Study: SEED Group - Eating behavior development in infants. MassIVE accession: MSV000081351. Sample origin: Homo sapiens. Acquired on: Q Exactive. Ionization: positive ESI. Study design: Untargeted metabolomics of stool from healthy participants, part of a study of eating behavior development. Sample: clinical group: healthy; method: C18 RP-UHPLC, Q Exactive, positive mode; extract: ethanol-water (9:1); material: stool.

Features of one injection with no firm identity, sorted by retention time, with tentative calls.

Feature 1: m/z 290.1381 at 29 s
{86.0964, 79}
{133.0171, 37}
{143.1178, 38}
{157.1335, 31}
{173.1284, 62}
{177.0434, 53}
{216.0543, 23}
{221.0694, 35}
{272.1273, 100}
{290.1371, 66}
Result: Best ion formula, uncertain: C16H20NO4+.

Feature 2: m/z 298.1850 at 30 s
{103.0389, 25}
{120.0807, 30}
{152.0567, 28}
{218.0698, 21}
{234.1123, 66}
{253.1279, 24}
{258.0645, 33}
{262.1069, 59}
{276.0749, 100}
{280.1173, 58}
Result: Ion formula C12H28NO7+; adduct and structure open. This scan alone may not settle the call. Some main peaks are unassigned, so the spectrum may be mixed.

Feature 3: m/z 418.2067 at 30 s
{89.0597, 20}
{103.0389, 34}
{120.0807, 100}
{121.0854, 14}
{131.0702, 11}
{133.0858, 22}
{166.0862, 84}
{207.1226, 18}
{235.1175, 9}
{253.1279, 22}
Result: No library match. Candidate ion formulas, none certain: C19H32NO9+ (score 0.79, explains 89%). If right, neutral C19H28O9, [M+NH4]+. Assuming C19H32NO9+: fragments: 253.1279 C10H21O7+, 235.1175 C10H19O6+, 207.1226 C9H19O5+, 166.0862 C9H12NO2+, 131.0702 C6H11O3+, 103.0389 C4H7O3+, 89.0597 C4H9O2+.

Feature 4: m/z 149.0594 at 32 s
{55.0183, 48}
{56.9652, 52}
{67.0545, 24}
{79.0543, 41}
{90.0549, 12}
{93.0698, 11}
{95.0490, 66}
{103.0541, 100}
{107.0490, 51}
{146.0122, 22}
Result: Likely formula C9H8O2 ([M+H]+, ion C9H9O2+). (p = 0.81).
Peak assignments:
- m/z 55.0183 C3H3O+ loss of C6H6O
- m/z 67.0545 C5H7+ loss of C4H2O2
- m/z 79.0543 C6H7+ loss of C3H2O2
- m/z 93.0698 C7H9+ loss of C2O2
- m/z 95.0490 C6H7O+ loss of C3H2O
- m/z 103.0541 C8H7+ loss of CH2O2
- m/z 107.0490 C7H7O+ loss of C2H2O

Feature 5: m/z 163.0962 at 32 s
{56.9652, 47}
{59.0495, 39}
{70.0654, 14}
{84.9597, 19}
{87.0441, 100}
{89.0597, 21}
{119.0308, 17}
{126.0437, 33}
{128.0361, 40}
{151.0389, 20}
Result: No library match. No formula scored well. Small ions: 89.0597 C4H9O2+, 87.0441 C4H7O2+, 70.0654 C4H8N+, 59.0495 C3H7O+.

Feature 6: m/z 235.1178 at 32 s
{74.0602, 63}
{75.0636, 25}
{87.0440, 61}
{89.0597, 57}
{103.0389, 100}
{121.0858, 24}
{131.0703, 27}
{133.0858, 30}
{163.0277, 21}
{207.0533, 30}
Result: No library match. No formula scored well. Losses from the precursor: C6H10O4 to 89.0597. Small ions: 131.0703 C6H11O3+, 121.0858 C5H13O3+, 103.0389 C4H7O3+, 89.0597 C4H9O2+, 87.0440 C4H7O2+, 74.0602 C3H8NO+.

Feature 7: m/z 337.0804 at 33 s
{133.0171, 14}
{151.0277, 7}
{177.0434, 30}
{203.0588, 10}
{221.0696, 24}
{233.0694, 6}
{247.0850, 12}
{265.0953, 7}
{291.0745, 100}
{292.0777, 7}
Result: Likely metal adduct ion. (p = 0.57)

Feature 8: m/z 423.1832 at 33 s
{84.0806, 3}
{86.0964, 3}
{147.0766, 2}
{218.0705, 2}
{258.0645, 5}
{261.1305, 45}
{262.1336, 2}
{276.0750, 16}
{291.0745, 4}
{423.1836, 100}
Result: Likely formula C16H32O11 ([M+Na]+, ion C16H32NaO11+). This ion alone may not settle the call. (p = 0.85).
Peak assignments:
- m/z 261.1305 C10H22NaO6+ loss of C6H10O5
- m/z 423.1836 C16H32NaO11+ (precursor)

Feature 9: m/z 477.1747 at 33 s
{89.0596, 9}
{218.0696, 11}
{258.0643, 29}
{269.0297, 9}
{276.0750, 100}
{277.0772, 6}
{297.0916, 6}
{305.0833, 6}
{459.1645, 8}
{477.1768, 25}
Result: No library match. No formula scored well. Small ions: 89.0596 C4H9O2+.

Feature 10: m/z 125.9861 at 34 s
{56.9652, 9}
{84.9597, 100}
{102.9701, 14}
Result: Probably not a sample metabolite as such: calcium adduct ion, CaC3H4NO2+. (p = 0.65)

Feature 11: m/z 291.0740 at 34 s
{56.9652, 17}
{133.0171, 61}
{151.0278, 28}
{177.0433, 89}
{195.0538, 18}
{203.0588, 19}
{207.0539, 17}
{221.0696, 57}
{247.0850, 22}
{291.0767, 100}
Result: Probably not a sample metabolite as such: calcium adduct ion, CaC10H19O7+. (p = 0.53)

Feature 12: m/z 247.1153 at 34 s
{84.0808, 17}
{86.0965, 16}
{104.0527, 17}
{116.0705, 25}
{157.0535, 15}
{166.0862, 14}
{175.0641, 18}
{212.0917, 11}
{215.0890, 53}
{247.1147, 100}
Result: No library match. No formula scored well. Losses from the precursor: CH4O to 215.0890. Small ions: 116.0705 C5H10NO2+, 86.0965 C5H12N+, 84.0808 C5H10N+.

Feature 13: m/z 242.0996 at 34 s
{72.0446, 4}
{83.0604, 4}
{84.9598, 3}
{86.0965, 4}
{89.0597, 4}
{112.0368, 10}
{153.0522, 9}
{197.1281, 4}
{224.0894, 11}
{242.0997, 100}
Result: [M+Na]+ of C9H17NO5; best candidate, uncertain: pantothenic acid, CC(C)(CO)C(O)C(=O)NCCC(=O)O. (p = 0.56).
Peak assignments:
- m/z 72.0446 C3H6NO+ loss of C6H11NaO4
- m/z 86.0965 C5H12N+ loss of C4H5NaO5
- m/z 89.0597 C4H9O2+ loss of C5H8NNaO3
- m/z 112.0368 C3H7NNaO2+ loss of C6H10O3
- m/z 153.0522 C6H10NaO3+ loss of C3H7NO2
- m/z 224.0894 C9H15NNaO4+ loss of H2O
- m/z 242.0997 C9H17NNaO5+ (precursor)
Possible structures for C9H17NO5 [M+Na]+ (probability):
- pantothenic acid, CC(C)(CO)C(O)C(=O)NCCC(=O)O: 0.56
- none of these: 0.44

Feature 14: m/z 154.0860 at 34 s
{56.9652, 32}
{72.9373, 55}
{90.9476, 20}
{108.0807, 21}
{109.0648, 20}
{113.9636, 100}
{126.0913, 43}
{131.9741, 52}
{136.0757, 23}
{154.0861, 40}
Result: Ion formula C8H12NO2+; adduct and structure open. This scan alone may not settle the call.

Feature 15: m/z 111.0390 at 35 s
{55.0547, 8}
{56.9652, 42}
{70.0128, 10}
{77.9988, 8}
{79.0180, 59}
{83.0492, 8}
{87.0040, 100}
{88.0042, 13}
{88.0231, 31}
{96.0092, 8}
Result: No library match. No formula scored well.

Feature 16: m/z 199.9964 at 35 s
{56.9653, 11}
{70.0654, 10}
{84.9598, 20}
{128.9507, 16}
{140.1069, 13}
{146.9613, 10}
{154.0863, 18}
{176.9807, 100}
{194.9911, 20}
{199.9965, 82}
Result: Likely inorganic or metal-containing ion. (p = 0.80)

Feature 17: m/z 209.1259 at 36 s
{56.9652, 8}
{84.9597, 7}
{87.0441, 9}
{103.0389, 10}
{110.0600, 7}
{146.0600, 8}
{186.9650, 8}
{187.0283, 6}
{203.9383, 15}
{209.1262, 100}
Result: Ion formula C9H18N2NaO2+; adduct and structure open. This ion alone may not settle the call.

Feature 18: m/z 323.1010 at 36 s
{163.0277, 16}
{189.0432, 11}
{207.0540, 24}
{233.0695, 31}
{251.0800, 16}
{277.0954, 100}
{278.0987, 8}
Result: Likely metal adduct ion. (p = 0.51)

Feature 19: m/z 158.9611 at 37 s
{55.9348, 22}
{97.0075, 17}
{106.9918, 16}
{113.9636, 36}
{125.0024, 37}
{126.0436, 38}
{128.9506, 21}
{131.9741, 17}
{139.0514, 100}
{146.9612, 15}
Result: Probably not a sample metabolite as such: iron adduct ion, FeC3H5NO3+. (p = 0.96)

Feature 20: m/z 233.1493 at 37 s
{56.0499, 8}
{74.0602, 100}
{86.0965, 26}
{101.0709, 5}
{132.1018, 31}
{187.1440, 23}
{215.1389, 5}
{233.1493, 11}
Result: Likely formula C10H20N2O4 ([M+H]+, ion C10H21N2O4+). (p = 0.99).
Peak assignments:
- m/z 56.0499 C3H6N+ loss of C7H15NO4
- m/z 74.0602 C3H8NO+ loss of C7H13NO3
- m/z 86.0965 C5H12N+ loss of C5H9NO4
- m/z 101.0709 C4H9N2O+ loss of C6H12O3
- m/z 132.1018 C6H14NO2+ loss of C4H7NO2
- m/z 187.1440 C9H19N2O2+ loss of CH2O2
- m/z 215.1389 C10H19N2O3+ loss of H2O
- m/z 233.1493 C10H21N2O4+ (precursor)
Possible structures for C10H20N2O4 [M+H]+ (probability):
- Threonylleucine, CC(C)CC(NC(=O)C(N)C(C)O)C(=O)O: 0.30
- Thr-Ile, CCC(C)C(NC(=O)C(N)C(C)O)C(=O)O: 0.10
- none of these: 0.60

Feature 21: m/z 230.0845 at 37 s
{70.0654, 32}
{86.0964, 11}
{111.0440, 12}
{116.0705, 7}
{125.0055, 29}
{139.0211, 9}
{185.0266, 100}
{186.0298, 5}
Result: Best ion formula, uncertain: C10H16NO3S+. (p = 0.55).
Peak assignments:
- m/z 70.0654 C4H8N+ loss of C6H8O3S
- m/z 86.0964 C5H12N+ loss of C5H4O3S
- m/z 111.0440 C6H7O2+ loss of C4H9NOS
- m/z 116.0705 C5H10NO2+ loss of C5H6OS
- m/z 125.0055 C6H5OS+ loss of C4H11NO2
- m/z 139.0211 C7H7OS+ loss of C3H9NO2
- m/z 185.0266 C8H9O3S+ loss of C2H7N
Possible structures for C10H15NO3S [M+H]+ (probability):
- CN(C)Cc1ccc(CSCC(=O)O)o1: 0.32
- none of these: 0.68

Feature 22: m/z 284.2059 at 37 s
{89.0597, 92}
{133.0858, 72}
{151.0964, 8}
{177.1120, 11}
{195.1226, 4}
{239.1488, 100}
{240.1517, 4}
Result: [M+NH4]+ of C12H26O6; best candidate, uncertain: 3,6,9,12,15-Pentaoxaheptadecan-1-ol, CCOCCOCCOCCOCCOCCO. (p = 0.55).
Peak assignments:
- m/z 89.0597 C4H9O2+ loss of C8H21NO4
- m/z 151.0964 C6H15O4+ loss of C6H15NO2
- m/z 195.1226 C8H19O5+ loss of C4H11NO
- m/z 239.1488 C10H23O6+ loss of C2H7N
Possible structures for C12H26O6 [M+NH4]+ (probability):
- 3,6,9,12,15-Pentaoxaheptadecan-1-ol, CCOCCOCCOCCOCCOCCO: 0.55
- none of these: 0.45

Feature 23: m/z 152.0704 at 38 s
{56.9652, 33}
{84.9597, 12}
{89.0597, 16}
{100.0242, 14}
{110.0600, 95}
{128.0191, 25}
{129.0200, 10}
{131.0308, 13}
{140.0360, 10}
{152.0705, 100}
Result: Likely formula C8H9NO2 ([M+H]+, ion C8H10NO2+).

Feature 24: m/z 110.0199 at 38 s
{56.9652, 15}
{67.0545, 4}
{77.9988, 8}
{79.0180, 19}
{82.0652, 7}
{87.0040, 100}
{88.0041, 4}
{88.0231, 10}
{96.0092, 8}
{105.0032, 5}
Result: Probably not a sample metabolite as such: magnesium adduct ion, MgC2H4N3O+. This scan alone may not settle the call. (p = 0.89)

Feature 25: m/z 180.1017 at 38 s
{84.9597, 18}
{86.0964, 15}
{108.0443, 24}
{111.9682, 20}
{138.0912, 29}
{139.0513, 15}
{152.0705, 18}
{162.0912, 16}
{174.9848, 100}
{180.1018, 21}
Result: Likely formula C10H13NO2 ([M+H]+, ion C10H14NO2+). Some main peaks are unassigned, so the spectrum may be mixed.

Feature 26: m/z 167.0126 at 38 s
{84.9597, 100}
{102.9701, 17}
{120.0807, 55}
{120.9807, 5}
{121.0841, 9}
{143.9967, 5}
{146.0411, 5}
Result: Probably not a sample metabolite as such: calcium adduct ion, CaC5H7N2O2+. (p = 0.86)

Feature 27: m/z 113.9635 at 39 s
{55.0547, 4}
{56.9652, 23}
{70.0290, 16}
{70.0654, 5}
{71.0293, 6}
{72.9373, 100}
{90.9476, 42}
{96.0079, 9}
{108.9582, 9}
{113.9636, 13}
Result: Probably not a sample metabolite as such: iron adduct ion, FeC2H4NO+. (p = 0.97)

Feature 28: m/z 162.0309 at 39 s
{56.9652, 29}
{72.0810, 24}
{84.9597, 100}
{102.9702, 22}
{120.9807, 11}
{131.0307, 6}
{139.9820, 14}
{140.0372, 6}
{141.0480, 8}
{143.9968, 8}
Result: Probably not a sample metabolite as such: calcium adduct ion, CaC3H10N2O3+. (p = 0.69)

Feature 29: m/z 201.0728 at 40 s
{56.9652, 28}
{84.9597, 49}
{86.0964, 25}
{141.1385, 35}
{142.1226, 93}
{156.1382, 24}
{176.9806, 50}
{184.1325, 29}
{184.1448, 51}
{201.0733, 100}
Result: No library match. No formula scored well.

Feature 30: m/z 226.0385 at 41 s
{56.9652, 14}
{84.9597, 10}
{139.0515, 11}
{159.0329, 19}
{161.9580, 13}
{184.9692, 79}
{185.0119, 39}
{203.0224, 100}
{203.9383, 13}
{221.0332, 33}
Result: Likely metal adduct ion. (p = 0.54)

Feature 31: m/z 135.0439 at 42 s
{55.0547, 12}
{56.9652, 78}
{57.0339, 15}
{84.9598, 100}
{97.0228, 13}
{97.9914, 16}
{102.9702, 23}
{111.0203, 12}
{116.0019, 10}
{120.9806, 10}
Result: Best ion formula, uncertain: C8H7O2+. This scan alone may not settle the call. Some main peaks are unassigned, so the spectrum may be mixed.

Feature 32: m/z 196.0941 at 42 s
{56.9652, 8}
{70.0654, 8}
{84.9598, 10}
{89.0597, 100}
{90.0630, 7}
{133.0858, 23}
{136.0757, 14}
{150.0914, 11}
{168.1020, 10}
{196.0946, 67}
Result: Likely formula C8H15NO3 ([M+Na]+, ion C8H15NNaO3+). This ion alone may not settle the call. (p = 0.90).
Peak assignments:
- m/z 70.0654 C4H8N+ loss of C4H7NaO3
- m/z 89.0597 C4H9O2+ loss of C4H6NNaO
- m/z 136.0757 C8H10NO+ loss of H5NaO2
- m/z 196.0946 C8H15NNaO3+ (precursor)

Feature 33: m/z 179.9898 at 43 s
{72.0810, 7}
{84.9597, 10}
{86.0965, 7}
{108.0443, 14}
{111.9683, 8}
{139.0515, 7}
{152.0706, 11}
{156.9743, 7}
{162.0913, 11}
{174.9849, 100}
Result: Likely inorganic or metal-containing ion. This scan alone may not settle the call. (p = 0.78)

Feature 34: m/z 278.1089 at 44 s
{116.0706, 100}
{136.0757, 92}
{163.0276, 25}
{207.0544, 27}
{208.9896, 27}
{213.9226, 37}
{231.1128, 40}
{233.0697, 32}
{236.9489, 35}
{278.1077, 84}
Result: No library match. No formula scored well.
